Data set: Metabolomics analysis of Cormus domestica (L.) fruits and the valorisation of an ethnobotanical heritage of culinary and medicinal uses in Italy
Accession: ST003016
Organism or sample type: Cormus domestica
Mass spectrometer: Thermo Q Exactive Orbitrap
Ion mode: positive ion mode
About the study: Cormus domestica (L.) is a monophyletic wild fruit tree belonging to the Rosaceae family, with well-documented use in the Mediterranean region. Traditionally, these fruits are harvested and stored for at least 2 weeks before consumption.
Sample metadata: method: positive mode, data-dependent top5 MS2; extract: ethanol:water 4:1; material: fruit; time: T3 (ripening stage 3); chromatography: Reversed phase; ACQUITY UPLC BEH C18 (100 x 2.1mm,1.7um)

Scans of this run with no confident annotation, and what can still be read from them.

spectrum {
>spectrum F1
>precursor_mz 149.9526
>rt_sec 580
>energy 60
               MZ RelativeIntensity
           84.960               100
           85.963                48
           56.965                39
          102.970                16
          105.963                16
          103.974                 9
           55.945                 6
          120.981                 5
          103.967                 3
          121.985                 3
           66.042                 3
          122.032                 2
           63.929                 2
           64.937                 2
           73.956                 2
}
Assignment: Reads as inorganic or metal-containing ion. Confidence 0.80. The spectrum may be mixed.

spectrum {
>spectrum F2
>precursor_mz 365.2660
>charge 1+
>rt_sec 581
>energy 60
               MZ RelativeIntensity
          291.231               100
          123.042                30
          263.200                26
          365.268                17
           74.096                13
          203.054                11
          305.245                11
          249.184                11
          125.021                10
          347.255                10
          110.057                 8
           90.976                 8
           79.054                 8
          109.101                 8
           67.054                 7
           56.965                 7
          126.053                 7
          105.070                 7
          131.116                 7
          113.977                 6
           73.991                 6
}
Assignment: Tentative composition C20H38NaO4+. Confidence 0.61.
Assigned peaks: m/z 67.054 C5H7+; m/z 79.054 C6H7+; m/z 105.070 C8H9+; m/z 109.101 C8H13+; m/z 123.042 C5H8NaO2+; m/z 125.021 C4H6NaO3+; m/z 291.231 C17H32NaO2+; m/z 305.245 C18H34NaO2+; m/z 347.255 C20H36NaO3+; m/z 365.268 C20H38NaO4+ precursor

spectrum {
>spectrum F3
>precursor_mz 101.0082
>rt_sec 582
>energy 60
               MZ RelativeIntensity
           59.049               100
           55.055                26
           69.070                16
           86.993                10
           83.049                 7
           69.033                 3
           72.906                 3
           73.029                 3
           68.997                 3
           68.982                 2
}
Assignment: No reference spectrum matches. No formula scored well.

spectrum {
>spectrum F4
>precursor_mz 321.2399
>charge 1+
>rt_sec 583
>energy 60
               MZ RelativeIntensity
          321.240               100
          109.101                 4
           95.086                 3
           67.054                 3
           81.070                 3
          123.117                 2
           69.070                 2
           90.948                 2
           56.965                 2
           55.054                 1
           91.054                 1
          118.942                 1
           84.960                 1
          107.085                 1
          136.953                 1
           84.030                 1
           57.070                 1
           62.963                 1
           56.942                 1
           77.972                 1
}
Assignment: C18H34NaO3+; most likely C18H34O3 as [M+Na]+. No structure assigned. A better scan would help confirm this. Confidence 0.86.
Possible structures for C18H34O3 [M+Na]+ (probability): FA 18:1+1O, CCCCCCCCC1OC1CCCCCCCC(=O)O (19%); 12-Oxooctadecanoic acid, CCCCCCC(=O)CCCCCCCCCCC(=O)O (5%); none of these (76%)
Assigned peaks: m/z 55.054 C4H7+; m/z 57.070 C4H9+; m/z 67.054 C5H7+; m/z 69.070 C5H9+; m/z 81.070 C6H9+; m/z 91.054 C7H7+; m/z 95.086 C7H11+; m/z 107.085 C8H11+; m/z 109.101 C8H13+; m/z 123.117 C9H15+; m/z 321.240 C18H34NaO3+ precursor

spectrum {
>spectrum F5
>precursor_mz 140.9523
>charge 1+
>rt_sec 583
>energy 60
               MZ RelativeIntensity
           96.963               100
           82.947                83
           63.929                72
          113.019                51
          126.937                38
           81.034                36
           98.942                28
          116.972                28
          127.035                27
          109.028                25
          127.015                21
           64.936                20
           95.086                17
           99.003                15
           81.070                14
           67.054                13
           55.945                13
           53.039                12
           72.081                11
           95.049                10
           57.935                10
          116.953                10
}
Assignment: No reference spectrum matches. No formula scored well. Precursor loses C2H2O to 98.942, CO2 to 96.963.

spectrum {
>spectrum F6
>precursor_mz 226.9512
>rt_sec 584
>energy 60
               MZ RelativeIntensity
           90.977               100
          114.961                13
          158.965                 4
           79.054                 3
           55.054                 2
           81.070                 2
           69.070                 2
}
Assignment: Likely salt cluster ion: C3H3O6Na4+. Confidence 0.97.

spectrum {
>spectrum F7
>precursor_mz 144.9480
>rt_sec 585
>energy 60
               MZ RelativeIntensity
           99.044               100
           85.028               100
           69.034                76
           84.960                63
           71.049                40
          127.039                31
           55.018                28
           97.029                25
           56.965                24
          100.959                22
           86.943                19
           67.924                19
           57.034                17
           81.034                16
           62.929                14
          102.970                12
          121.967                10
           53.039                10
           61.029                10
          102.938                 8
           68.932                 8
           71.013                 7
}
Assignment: Reads as inorganic or metal-containing ion. Confidence 0.80. The spectrum may be mixed.

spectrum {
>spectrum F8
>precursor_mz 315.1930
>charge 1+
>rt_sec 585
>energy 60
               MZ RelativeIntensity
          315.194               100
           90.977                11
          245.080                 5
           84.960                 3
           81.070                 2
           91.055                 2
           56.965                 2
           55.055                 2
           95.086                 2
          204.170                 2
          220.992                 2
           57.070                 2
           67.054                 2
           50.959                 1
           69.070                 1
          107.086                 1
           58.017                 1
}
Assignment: Ion formula C18H28NaO3+; adduct and structure open. Another ion of the same compound would help confirm this.

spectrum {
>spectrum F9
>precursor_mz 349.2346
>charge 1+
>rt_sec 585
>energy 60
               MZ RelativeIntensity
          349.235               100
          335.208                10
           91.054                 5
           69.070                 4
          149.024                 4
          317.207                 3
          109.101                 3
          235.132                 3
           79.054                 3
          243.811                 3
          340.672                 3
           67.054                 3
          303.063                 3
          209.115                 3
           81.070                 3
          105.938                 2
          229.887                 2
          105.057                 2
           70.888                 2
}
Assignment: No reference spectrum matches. No formula scored well. Small ions: 109.101 C8H13+, 91.054 C7H7+, 81.070 C6H9+, 79.054 C6H7+, 69.070 C5H9+, 67.054 C5H7+. Commonly read as 91.054 (benzyl or tropylium), though other structures fit.

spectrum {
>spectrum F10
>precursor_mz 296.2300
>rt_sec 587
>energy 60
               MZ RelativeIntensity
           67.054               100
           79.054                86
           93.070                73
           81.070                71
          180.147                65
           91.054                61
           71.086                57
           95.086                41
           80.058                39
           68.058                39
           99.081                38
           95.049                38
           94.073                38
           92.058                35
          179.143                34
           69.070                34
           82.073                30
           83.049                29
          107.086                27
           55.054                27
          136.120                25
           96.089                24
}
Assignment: Ion formula C18H31O3+; adduct and structure open. What was isolated is the M+1 isotope of that ion. Confidence 0.98.

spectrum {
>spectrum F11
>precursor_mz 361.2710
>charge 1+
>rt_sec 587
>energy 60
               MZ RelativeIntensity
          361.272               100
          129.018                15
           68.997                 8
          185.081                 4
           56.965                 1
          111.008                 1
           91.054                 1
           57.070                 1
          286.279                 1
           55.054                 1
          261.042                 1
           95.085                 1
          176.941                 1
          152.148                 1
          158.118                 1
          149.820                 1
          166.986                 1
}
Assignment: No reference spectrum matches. No formula scored well. Small ions: 129.018 C5H5O4+, 111.008 C5H3O3+, 95.085 C7H11+, 91.054 C7H7+, 57.070 C4H9+, 55.054 C4H7+.

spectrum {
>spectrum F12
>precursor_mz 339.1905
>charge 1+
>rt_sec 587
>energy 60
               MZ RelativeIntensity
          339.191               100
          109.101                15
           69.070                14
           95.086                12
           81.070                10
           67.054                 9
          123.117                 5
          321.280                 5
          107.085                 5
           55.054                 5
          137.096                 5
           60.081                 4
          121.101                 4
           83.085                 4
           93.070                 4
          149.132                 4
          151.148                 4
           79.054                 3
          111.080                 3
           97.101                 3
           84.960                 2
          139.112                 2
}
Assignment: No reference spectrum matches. No formula scored well. Small ions: 151.148 C11H19+, 149.132 C11H17+, 139.112 C9H15O+, 137.096 C9H13O+, 123.117 C9H15+, 121.101 C9H13+, 111.080 C7H11O+, 109.101 C8H13+, 107.085 C8H11+, 97.101 C7H13+, 95.086 C7H11+, 93.070 C7H9+, 83.085 C6H11+, 81.070 C6H9+, 79.054 C6H7+, 69.070 C5H9+, 67.054 C5H7+, 60.081 C3H10N+, 55.054 C4H7+.

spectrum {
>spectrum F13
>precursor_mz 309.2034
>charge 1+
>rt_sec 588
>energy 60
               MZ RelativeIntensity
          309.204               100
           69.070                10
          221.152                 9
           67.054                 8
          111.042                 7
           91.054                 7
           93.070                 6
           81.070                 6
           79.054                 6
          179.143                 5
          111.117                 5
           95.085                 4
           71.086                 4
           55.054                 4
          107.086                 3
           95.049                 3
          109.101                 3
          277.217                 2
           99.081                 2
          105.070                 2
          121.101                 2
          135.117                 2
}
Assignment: [M+Na]+ of C16H30O4; best candidate, uncertain: 2,2,4-Trimethyl-1,3-pentadienol diisobutyrate, CC(C)C(=O)OCC(C)(C)C(OC(=O)C(C)C)C(C)C. Confidence 0.70.
Possible structures for C16H30O4 [M+Na]+ (probability): 2,2,4-Trimethyl-1,3-pentadienol diisobutyrate, CC(C)C(=O)OCC(C)(C)C(OC(=O)C(C)C)C(C)C (70%); (3-butanoyloxy-2,2,4-trimethylpentyl) butanoate, CCCC(=O)OCC(C)(C)C(OC(=O)CCC)C(C)C (4%); none of these (26%)
Assigned peaks: m/z 55.054 C4H7+; m/z 67.054 C5H7+; m/z 69.070 C5H9+; m/z 71.086 C5H11+; m/z 79.054 C6H7+; m/z 81.070 C6H9+; m/z 91.054 C7H7+; m/z 93.070 C7H9+; m/z 95.049 C6H7O+; m/z 95.085 C7H11+; m/z 99.081 C6H11O+; m/z 105.070 C8H9+; m/z 107.086 C8H11+; m/z 109.101 C8H13+; m/z 111.042 C4H8NaO2+; m/z 111.117 C8H15+; m/z 121.101 C9H13+; m/z 135.117 C10H15+; m/z 179.143 C12H19O+; m/z 221.152 C12H22NaO2+; m/z 309.204 C16H30NaO4+ precursor

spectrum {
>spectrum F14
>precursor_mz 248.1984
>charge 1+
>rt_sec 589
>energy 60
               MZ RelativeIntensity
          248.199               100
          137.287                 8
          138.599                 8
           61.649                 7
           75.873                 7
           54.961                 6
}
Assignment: Ion formula C14H27NNaO+; adduct and structure open. Another ion of the same compound would help confirm this.

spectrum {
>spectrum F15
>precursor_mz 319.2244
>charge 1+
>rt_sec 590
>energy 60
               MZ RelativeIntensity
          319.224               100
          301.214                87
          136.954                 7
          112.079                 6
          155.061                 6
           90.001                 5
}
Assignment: Tentative composition C18H32NaO3+. Confidence 0.52.
Assigned peaks: m/z 301.214 C18H30NaO2+; m/z 319.224 C18H32NaO3+ precursor
